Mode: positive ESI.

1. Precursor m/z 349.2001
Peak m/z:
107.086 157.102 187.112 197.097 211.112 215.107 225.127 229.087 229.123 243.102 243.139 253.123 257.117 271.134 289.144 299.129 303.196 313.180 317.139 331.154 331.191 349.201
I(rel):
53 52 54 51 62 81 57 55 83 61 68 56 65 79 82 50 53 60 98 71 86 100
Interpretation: Composition C20H29O5+; not identified further. Estimated probability 1.00. RT 277 s.
Peak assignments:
107.086: C8H11+
157.102: C12H13+
187.112: C13H15O+
215.107: C14H15O2+
229.123: C15H17O2+
243.139: C16H19O2+
253.123: C17H17O2+ (C3H12O3 lost)
271.134: C17H19O3+ (C3H10O2 lost)
289.144: C17H21O4+ (C3H8O lost)
303.196: C19H27O3+ (CH2O2 lost)
313.180: C20H25O3+ (2 H2O lost)
331.191: C20H27O4+ (H2O lost)
349.201: C20H29O5+ (precursor)

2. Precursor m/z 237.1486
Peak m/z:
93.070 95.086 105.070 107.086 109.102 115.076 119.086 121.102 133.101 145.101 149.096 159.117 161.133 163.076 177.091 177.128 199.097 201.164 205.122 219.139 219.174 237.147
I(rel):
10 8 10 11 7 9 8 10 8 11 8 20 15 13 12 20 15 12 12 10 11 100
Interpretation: Best ion formula, uncertain: C14H21O3+. Estimated probability 0.73. RT 282 s.
Peak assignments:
93.070: C7H9+
95.086: C7H11+
105.070: C8H9+
107.086: C8H11+
109.102: C8H13+
115.076: C6H11O2+
119.086: C9H11+
121.102: C9H13+
133.101: C10H13+
145.101: C11H13+ (C3H8O3 lost)
149.096: C10H13O+ (C4H8O2 lost)
159.117: C12H15+ (C2H6O3 lost)
161.133: C12H17+ (C2H4O3 lost)
163.076: C10H11O2+ (C4H10O lost)
177.091: C11H13O2+ (C3H8O lost)
177.128: C12H17O+ (C2H4O2 lost)
205.122: C13H17O2+ (CH4O lost)
219.139: C14H19O2+ (H2O lost)
237.147: C14H21O3+ (precursor)

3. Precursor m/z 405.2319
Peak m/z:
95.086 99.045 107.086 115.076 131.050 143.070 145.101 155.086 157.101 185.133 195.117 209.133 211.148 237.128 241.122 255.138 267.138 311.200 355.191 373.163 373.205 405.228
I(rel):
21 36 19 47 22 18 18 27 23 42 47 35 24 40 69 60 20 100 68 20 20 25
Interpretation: Precursor loses CH4O to 373.205. Fragments with one fitting formula: 157.101 C12H13+, 155.086 C12H11+, 145.101 C11H13+, 107.086 C8H11+, 95.086 C7H11+. No confident formula. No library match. RT 291 s.

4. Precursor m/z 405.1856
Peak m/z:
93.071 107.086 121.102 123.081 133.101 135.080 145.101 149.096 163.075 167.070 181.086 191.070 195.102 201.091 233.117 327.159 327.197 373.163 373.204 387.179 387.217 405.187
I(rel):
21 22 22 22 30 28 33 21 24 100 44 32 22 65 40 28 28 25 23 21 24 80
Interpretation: Fragments with one fitting formula: 145.101 C11H13+, 133.101 C10H13+, 121.102 C9H13+, 107.086 C8H11+, 93.071 C7H9+. No confident formula. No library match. RT 296 s.

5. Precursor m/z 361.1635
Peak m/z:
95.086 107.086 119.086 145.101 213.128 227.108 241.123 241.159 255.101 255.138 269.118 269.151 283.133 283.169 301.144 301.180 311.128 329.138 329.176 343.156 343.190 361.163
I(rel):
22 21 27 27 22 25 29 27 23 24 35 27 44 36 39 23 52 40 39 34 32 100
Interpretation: Ion C20H25O6+, likely [M+H]+ of C20H24O6; structure open. Estimated probability 0.72. RT 285 s.
Peak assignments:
95.086: C7H11+
107.086: C8H11+
119.086: C9H11+
145.101: C11H13+
213.128: C15H17O+
227.108: C15H15O2+
241.123: C16H17O2+
241.159: C17H21O+
255.101: C16H15O3+
255.138: C17H19O2+
269.118: C17H17O3+ (C3H8O3 lost)
283.133: C18H19O3+ (C2H6O3 lost)
283.169: C19H23O2+ (CH2O4 lost)
301.144: C18H21O4+ (C2H4O2 lost)
311.128: C19H19O4+ (CH6O2 lost)
329.138: C19H21O5+ (CH4O lost)
343.156: C20H23O5+ (H2O lost)
361.163: C20H25O6+ (precursor)
Possible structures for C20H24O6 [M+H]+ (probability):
Gibberellin A3 methyl ester, C=C1CC23CC1(O)CCC2C12C=CC(O)C(C)(C(=O)O1)C2C3C(=O)OC: 0.20
C=C1CC23CC1(O)CCC2C12CC4OC4C(C)(C(=O)O1)C2C3C(=O)OC: 0.11
none of these: 0.69

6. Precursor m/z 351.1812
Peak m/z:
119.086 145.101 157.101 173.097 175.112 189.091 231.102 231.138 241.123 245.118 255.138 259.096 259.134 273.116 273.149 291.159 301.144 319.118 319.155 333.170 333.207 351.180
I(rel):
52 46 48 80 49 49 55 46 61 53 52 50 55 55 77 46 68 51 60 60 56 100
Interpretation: Ion C19H27O6+, likely [M+H]+ of C19H26O6; structure open. Estimated probability 0.72. RT 267 s.
Peak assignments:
119.086: C9H11+
145.101: C11H13+
157.101: C12H13+
173.097: C12H13O+
175.112: C12H15O+
189.091: C12H13O2+
231.102: C14H15O3+
231.138: C15H19O2+
241.123: C16H17O2+
245.118: C15H17O3+
255.138: C17H19O2+ (C2H8O4 lost)
259.134: C16H19O3+ (C3H8O3 lost)
273.149: C17H21O3+ (C2H6O3 lost)
291.159: C17H23O4+ (C2H4O2 lost)
301.144: C18H21O4+ (CH6O2 lost)
319.155: C18H23O5+ (CH4O lost)
333.170: C19H25O5+ (H2O lost)
351.180: C19H27O6+ (precursor)

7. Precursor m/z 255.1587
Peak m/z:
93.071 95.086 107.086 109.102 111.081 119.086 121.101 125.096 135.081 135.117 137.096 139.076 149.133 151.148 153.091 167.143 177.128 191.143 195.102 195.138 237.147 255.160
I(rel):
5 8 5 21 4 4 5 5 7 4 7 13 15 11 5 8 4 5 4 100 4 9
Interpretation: Ion C14H23O4+, likely [M+H]+ of C14H22O4; structure open. Estimated probability 0.89. RT 289 s.
Peak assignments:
93.071: C7H9+
95.086: C7H11+
107.086: C8H11+
109.102: C8H13+
121.101: C9H13+
125.096: C8H13O+
135.081: C9H11O+
137.096: C9H13O+
139.076: C8H11O2+
149.133: C11H17+
151.148: C11H19+
153.091: C9H13O2+
167.143: C11H19O+ (C3H4O3 lost)
191.143: C13H19O+ (CH2O2 + H2O lost)
195.138: C12H19O2+ (C2H4O2 lost)
255.160: C14H23O4+ (precursor)

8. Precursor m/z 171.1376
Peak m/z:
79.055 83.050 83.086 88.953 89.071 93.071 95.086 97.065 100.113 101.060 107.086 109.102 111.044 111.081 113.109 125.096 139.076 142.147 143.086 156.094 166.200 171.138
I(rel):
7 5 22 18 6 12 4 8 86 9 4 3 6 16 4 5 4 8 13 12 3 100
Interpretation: Ion C10H19O2+, likely [M+H]+ of C10H18O2; structure open. RT 292 s.

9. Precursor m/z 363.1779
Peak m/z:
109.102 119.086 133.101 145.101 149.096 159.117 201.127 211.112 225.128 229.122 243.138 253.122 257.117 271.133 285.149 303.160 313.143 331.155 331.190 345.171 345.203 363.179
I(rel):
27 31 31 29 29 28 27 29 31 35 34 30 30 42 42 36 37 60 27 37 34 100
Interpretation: Best ion formula, uncertain: C20H27O6+. This scan alone may not settle the call. Estimated probability 0.60. RT 298 s.
Peak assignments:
109.102: C8H13+
119.086: C9H11+
133.101: C10H13+
145.101: C11H13+
149.096: C10H13O+
159.117: C12H15+
201.127: C14H17O+
211.112: C15H15O+
225.128: C16H17O+
229.122: C15H17O2+
243.138: C16H19O2+
253.122: C17H17O2+
257.117: C16H17O3+
271.133: C17H19O3+ (C3H8O3 lost)
285.149: C18H21O3+ (C2H6O3 lost)
303.160: C18H23O4+ (C2H4O2 lost)
313.143: C19H21O4+ (CH6O2 lost)
331.155: C19H23O5+ (CH4O lost)
345.171: C20H25O5+ (H2O lost)
363.179: C20H27O6+ (precursor)

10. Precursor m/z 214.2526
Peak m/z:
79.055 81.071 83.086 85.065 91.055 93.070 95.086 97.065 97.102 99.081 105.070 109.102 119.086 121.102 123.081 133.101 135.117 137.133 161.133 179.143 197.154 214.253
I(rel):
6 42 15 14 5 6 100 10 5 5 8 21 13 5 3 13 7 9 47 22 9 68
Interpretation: Best ion formula, uncertain: C14H32N+. RT 287 s.

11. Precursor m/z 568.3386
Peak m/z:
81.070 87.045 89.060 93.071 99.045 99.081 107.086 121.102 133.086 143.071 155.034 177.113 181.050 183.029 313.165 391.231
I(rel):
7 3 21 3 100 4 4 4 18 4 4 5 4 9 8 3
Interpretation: Fragments with one fitting formula: 89.060 C4H9O2+, 81.070 C6H9+. Commonly read as 89.060 (polyethylene glycol unit), though other structures fit. Candidate ion formulas, none certain: C30H51NO7P+ (score 0.32, explains 100%). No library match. RT 282 s.

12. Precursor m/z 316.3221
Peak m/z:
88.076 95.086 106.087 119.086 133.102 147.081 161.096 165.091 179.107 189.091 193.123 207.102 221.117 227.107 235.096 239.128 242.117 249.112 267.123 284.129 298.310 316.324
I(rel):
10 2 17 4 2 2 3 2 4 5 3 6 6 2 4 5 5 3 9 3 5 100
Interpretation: Composition C19H42NO2+; not identified further. This scan alone may not settle the call. RT 291 s.

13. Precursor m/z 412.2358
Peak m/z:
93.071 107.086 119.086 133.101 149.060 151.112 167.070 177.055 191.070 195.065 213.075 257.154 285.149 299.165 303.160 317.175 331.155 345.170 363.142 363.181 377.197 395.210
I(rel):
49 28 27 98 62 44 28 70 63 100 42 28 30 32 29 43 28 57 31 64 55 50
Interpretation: Best ion formula, uncertain: C21H34NO7+. This scan alone may not settle the call. Estimated probability 0.70. RT 296 s.
Peak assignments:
93.071: C7H9+
107.086: C8H11+
119.086: C9H11+
133.101: C10H13+
149.060: C9H9O2+
151.112: C10H15O+
167.070: C9H11O3+
177.055: C10H9O3+
191.070: C11H11O3+
195.065: C10H11O4+
213.075: C10H13O5+
285.149: C18H21O3+
299.165: C19H23O3+
303.160: C18H23O4+
317.175: C19H25O4+ (C2H9NO3 lost)
331.155: C19H23O5+ (C2H11NO2 lost)
345.170: C20H25O5+ (CH9NO2 lost)
363.181: C20H27O6+ (CH7NO lost)
377.197: C21H29O6+ (H2O + NH3 lost)
395.210: C21H31O7+ (NH3 lost)

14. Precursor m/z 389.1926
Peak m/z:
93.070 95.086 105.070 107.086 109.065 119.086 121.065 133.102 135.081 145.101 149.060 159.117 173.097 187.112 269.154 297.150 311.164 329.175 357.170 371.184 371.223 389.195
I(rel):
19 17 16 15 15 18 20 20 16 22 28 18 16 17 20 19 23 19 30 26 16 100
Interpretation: Best ion formula, uncertain: C20H30NaO6+. Estimated probability 0.58. RT 293 s.
Peak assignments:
93.070: C7H9+
95.086: C7H11+
105.070: C8H9+
107.086: C8H11+
109.065: C7H9O+
119.086: C9H11+
121.065: C8H9O+
133.102: C10H13+
135.081: C9H11O+
145.101: C11H13+
149.060: C9H9O2+
159.117: C12H15+
173.097: C12H13O+
187.112: C13H15O+
269.154: C18H21O2+
297.150: C19H21O3+ (CH9NaO3 lost)
357.170: C19H26NaO5+ (CH4O lost)
371.184: C20H28NaO5+ (H2O lost)
389.195: C20H30NaO6+ (precursor)

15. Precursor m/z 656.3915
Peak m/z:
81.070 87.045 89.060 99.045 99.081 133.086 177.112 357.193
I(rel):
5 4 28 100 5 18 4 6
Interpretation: Fragments with one fitting formula: 89.060 C4H9O2+, 81.070 C6H9+. Commonly read as 89.060 (polyethylene glycol unit), though other structures fit. Candidate ion formulas, none certain: C34H59NO9P+ (score 0.21, explains 98%). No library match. RT 281 s.

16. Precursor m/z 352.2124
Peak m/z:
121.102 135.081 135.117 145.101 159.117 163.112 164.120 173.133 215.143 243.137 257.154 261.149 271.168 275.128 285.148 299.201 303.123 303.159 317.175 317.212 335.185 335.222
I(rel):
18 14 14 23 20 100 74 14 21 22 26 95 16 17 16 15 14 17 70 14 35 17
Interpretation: Probably not a sample metabolite as such: calcium adduct ion, CaC15H36O6+. Estimated probability 0.61. RT 296 s.

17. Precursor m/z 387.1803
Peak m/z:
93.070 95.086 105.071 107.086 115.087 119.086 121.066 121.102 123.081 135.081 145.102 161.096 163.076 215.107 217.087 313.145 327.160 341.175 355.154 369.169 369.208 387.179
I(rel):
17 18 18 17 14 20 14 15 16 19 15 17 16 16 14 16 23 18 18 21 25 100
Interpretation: Best ion formula, uncertain: C22H27O6+. Estimated probability 0.90. RT 276 s.
Peak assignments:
93.070: C7H9+
95.086: C7H11+
105.071: C8H9+
107.086: C8H11+
119.086: C9H11+
121.066: C8H9O+
121.102: C9H13+
123.081: C8H11O+
135.081: C9H11O+
145.102: C11H13+
161.096: C11H13O+
163.076: C10H11O2+
215.107: C14H15O2+
217.087: C13H13O3+
313.145: C19H21O4+ (C3H6O2 lost)
327.160: C20H23O4+ (C2H4O2 lost)
341.175: C21H25O4+ (CH2O2 lost)
355.154: C21H23O5+ (CH4O lost)
369.169: C22H25O5+ (H2O lost)
387.179: C22H27O6+ (precursor)

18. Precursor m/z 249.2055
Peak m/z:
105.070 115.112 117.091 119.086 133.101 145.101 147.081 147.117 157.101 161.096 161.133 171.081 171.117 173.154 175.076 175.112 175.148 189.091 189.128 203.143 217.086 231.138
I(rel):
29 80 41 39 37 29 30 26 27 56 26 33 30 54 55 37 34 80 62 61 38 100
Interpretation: Best ion formula, uncertain: C13H29O4+. This scan alone may not settle the call. Some main peaks are unassigned, so the spectrum may be mixed. RT 283 s.

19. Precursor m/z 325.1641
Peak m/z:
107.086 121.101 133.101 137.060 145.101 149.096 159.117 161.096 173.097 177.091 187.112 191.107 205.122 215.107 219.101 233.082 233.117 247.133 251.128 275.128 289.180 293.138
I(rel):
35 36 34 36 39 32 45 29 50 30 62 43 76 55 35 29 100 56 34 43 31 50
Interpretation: Ion C17H25O6+, likely [M+H]+ of C17H24O6; structure open. Estimated probability 0.89. RT 286 s.
Peak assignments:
107.086: C8H11+
121.101: C9H13+
133.101: C10H13+
137.060: C8H9O2+
145.101: C11H13+
149.096: C10H13O+
159.117: C12H15+
161.096: C11H13O+
173.097: C12H13O+
177.091: C11H13O2+
187.112: C13H15O+
191.107: C12H15O2+
205.122: C13H17O2+
215.107: C14H15O2+
219.101: C13H15O3+
233.117: C14H17O3+ (C3H8O3 lost)
247.133: C15H19O3+ (C2H6O3 lost)
251.128: C14H19O4+ (C3H6O2 lost)
275.128: C16H19O4+ (CH6O2 lost)
293.138: C16H21O5+ (CH4O lost)

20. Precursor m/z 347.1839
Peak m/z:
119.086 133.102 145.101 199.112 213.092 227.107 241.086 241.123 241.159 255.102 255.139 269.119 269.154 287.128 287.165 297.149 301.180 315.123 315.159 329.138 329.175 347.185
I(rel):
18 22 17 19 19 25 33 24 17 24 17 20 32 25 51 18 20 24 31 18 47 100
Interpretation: Best ion formula, uncertain: C20H27O5+. Estimated probability 0.77. RT 285 s.
Peak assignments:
119.086: C9H11+
133.102: C10H13+
145.101: C11H13+
199.112: C14H15O+
213.092: C14H13O2+
227.107: C15H15O2+
241.123: C16H17O2+
241.159: C17H21O+
255.139: C17H19O2+ (C3H8O3 lost)
269.119: C17H17O3+ (C3H10O2 lost)
269.154: C18H21O2+ (C2H6O3 lost)
287.128: C17H19O4+ (C3H8O lost)
287.165: C18H23O3+ (C2H4O2 lost)
297.149: C19H21O3+ (CH6O2 lost)
301.180: C19H25O3+ (CH2O2 lost)
315.159: C19H23O4+ (CH4O lost)
329.175: C20H25O4+ (H2O lost)
347.185: C20H27O5+ (precursor)

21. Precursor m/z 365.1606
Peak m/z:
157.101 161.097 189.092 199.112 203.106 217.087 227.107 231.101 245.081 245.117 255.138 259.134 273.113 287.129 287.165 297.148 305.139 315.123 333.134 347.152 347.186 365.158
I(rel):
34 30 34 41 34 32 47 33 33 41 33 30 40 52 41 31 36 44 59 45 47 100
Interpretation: Ion C19H25O7+, likely [M+H]+ of C19H24O7; structure open. Estimated probability 0.71. RT 264 s.
Peak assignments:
157.101: C12H13+
161.097: C11H13O+
189.092: C12H13O2+
199.112: C14H15O+
203.106: C13H15O2+
217.087: C13H13O3+
227.107: C15H15O2+
231.101: C14H15O3+
245.081: C14H13O4+
245.117: C15H17O3+
255.138: C17H19O2+
259.134: C16H19O3+
273.113: C16H17O4+ (C3H8O3 lost)
287.129: C17H19O4+ (C2H6O3 lost)
287.165: C18H23O3+ (CH2O4 lost)
305.139: C17H21O5+ (C2H4O2 lost)
315.123: C18H19O5+ (CH6O2 lost)
333.134: C18H21O6+ (CH4O lost)
347.152: C19H23O6+ (H2O lost)
365.158: C19H25O7+ (precursor)

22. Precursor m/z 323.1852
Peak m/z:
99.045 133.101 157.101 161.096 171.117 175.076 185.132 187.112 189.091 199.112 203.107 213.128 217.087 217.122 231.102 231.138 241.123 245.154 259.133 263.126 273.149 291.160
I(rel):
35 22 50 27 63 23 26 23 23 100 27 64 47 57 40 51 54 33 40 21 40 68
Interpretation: Best ion formula, uncertain: C18H27O5+. Estimated probability 0.82. RT 295 s.
Peak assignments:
99.045: C5H7O2+
133.101: C10H13+
157.101: C12H13+
161.096: C11H13O+
171.117: C13H15+
175.076: C11H11O2+
185.132: C14H17+
187.112: C13H15O+
189.091: C12H13O2+
203.107: C13H15O2+
213.128: C15H17O+
217.122: C14H17O2+
231.138: C15H19O2+ (C3H8O3 lost)
241.123: C16H17O2+ (C2H10O3 lost)
245.154: C16H21O2+ (C2H6O3 lost)
259.133: C16H19O3+ (C2H8O2 lost)
273.149: C17H21O3+ (CH6O2 lost)
291.160: C17H23O4+ (CH4O lost)

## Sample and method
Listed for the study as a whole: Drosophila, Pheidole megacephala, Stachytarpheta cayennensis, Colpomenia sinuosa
MS platform: Q Exactive
Latitude and longitude as deposited: 21.62 N, 158.02 W
Material: seawater dissolved organic matter
Method: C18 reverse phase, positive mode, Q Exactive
Extract: methanol (100%)
Project: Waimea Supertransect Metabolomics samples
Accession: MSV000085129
